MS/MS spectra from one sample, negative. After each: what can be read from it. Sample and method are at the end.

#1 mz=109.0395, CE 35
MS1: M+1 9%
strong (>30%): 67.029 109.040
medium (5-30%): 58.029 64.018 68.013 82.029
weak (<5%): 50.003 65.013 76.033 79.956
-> Precursor loses HCN to 82.029, C2H2O to 67.029. By mass alone: 82.029 C4H4NO-, 68.013 C3H2NO-, 67.029 C3H3N2-, 64.018 C4H2N-. RT 327 s.

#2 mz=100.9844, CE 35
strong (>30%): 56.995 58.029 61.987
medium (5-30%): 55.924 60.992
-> Precursor loses CO2 to 56.995. RT 328 s.

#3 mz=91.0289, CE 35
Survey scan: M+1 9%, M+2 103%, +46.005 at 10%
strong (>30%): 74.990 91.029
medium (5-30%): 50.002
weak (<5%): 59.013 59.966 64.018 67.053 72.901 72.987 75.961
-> Precursor loses HCN to 64.018. By mass alone: 64.018 C4H2N-. RT 328 s.

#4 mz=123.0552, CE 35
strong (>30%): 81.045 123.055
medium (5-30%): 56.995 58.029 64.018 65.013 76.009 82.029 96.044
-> Precursor loses C2H2O to 81.045. By mass alone: 96.044 C5H6NO-, 82.029 C4H4NO-, 81.045 C4H5N2-, 64.018 C4H2N-. The spectrum may be mixed. RT 329 s.

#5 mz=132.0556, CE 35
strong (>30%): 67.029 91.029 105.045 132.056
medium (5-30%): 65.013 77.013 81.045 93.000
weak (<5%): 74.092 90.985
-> Precursor loses HCN to 105.045. By mass alone: 105.045 C6H5N2-, 91.029 C5H3N2-. RT 329 s.

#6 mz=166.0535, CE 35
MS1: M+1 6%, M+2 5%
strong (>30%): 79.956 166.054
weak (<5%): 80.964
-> Likely inorganic or metal-containing ion. A better scan would help confirm this. RT 331 s.

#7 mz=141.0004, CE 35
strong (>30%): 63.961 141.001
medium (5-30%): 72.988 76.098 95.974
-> Likely inorganic or metal-containing ion. RT 336 s.

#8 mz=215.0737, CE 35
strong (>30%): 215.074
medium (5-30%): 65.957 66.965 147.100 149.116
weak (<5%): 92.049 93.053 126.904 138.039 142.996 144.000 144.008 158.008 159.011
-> Precursor loses C4H8 to 159.011. RT 339 s.

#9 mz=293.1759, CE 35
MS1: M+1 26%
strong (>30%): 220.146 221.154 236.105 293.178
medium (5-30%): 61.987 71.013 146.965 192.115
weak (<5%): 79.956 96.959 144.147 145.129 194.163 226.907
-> Ion formula C17H25O4-; adduct and structure open. A better scan would help confirm this. RT 341 s.

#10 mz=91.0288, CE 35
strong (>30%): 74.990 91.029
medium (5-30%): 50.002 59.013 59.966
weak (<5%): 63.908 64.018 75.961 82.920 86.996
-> By mass alone: 64.018 C4H2N-. The spectrum may be mixed. RT 342 s.

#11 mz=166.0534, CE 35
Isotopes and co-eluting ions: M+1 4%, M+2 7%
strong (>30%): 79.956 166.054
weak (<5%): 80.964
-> Likely inorganic or metal-containing ion. A better scan would help confirm this. RT 343 s.

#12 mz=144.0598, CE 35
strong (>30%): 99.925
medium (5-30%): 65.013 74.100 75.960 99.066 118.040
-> Unassigned. RT 347 s.

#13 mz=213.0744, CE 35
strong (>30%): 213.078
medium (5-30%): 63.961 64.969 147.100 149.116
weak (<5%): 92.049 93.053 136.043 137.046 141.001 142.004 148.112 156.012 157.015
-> By mass alone: 92.049 C6H6N-. The spectrum may be mixed. RT 348 s.

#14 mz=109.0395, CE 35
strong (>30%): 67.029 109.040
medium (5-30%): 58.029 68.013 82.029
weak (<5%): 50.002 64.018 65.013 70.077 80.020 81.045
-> Precursor loses HCN to 82.029, C2H2O to 67.029. By mass alone: 82.029 C4H4NO-, 68.013 C3H2NO-, 67.029 C3H3N2-. RT 351 s.

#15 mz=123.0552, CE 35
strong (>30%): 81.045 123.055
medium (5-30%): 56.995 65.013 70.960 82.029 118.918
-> Precursor loses C2H2O to 81.045. By mass alone: 82.029 C4H4NO-, 81.045 C4H5N2-. RT 353 s.

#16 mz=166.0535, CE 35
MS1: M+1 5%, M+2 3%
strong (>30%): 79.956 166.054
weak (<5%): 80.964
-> Likely inorganic or metal-containing ion. A better scan would help confirm this. RT 354 s.

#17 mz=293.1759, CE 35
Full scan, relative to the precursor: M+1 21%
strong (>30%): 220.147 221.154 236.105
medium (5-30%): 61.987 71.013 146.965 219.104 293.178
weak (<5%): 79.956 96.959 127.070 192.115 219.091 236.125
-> Ion formula C17H25O4-; adduct and structure open. A better scan would help confirm this. RT 359 s.

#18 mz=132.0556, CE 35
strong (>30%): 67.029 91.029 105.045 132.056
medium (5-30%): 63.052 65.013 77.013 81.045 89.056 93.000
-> Precursor loses HCN to 105.045. By mass alone: 105.045 C6H5N2-, 91.029 C5H3N2-. RT 359 s.

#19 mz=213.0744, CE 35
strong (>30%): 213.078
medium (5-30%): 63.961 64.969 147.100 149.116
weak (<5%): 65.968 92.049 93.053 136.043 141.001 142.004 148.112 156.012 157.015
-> By mass alone: 92.049 C6H6N-. The spectrum may be mixed. RT 359 s.

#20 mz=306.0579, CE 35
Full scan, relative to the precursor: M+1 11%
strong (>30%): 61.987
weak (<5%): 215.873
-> Formula candidates: C9H12N3O9- (score 0.73, explains 65%); C15H10F2NO4- (score 0.19, explains 72%). RT 361 s.

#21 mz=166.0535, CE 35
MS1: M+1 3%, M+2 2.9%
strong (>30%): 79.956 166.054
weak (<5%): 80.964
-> Likely inorganic or metal-containing ion. A better scan would help confirm this. RT 365 s.

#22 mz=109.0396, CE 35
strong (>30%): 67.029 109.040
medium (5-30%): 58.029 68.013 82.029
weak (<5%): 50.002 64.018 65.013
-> Precursor loses HCN to 82.029, C2H2O to 67.029. By mass alone: 82.029 C4H4NO-, 68.013 C3H2NO-, 67.029 C3H3N2-. RT 366 s.

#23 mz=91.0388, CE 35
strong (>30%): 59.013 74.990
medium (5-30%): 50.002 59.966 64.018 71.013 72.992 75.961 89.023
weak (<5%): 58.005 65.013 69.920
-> Precursor loses CH4O to 59.013. By mass alone: 89.023 C3H5O3-, 59.013 C2H3O2-. The spectrum may be mixed. RT 368 s.

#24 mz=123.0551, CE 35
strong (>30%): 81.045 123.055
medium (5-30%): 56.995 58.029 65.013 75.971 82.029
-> Precursor loses C2H2O to 81.045. By mass alone: 82.029 C4H4NO-, 81.045 C4H5N2-. RT 376 s.

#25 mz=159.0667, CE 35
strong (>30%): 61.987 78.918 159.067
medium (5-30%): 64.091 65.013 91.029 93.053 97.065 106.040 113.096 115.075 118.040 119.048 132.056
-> Precursor loses CO2 to 115.075. By mass alone: 118.040 C6H4N3-, 115.075 C6H11O2-, 106.040 C5H4N3-, 97.065 C6H9O-, 91.029 C5H3N2-. RT 377 s.

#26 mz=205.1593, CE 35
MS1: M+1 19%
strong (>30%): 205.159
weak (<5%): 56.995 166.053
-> Ion formula probably C14H21O-. A better scan would help confirm this. RT 378 s.

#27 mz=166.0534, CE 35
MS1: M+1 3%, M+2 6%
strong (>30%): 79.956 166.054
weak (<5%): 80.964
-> Likely inorganic or metal-containing ion. A better scan would help confirm this. RT 378 s.

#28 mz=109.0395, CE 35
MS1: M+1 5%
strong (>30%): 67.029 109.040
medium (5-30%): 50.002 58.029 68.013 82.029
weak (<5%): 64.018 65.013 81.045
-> Precursor loses HCN to 82.029, C2H2O to 67.029. By mass alone: 82.029 C4H4NO-, 68.013 C3H2NO-, 67.029 C3H3N2-. RT 378 s.

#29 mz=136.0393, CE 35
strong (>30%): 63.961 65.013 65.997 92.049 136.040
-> Ion formula probably C7H6NO2-. RT 378 s.
Possible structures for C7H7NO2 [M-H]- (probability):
2-Aminobenzoic acid, Nc1ccccc1C(=O)O (0.05)
N-Hydroxybenzamide, O=C(NO)c1ccccc1 (0.05)
4-Methylnicotinic acid, Cc1ccncc1C(=O)O (0.05)
1-azabicyclo[4.1.0]hepta-2,4-diene-5-carboxylic acid, O=C(O)C1=CC=CN2CC12 (0.03)
something else (0.82)
Peaks:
65.997 C3NO- (C4H6O lost)
92.049 C6H6N- (CO2 lost)
136.040 C7H6NO2- precursor

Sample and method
Acquired on: Q Exactive
Treatment: 13C7,15N-labelled homarine
Setting: Puget Sound seawater, 8 m depth, summer
Time: 24 hours
Method: HILIC negative mode DDA
Dose: 90 nM
Material: marine particulate matter on filter
Latitude and longitude as deposited: 48.15 N, 123.01 W
Data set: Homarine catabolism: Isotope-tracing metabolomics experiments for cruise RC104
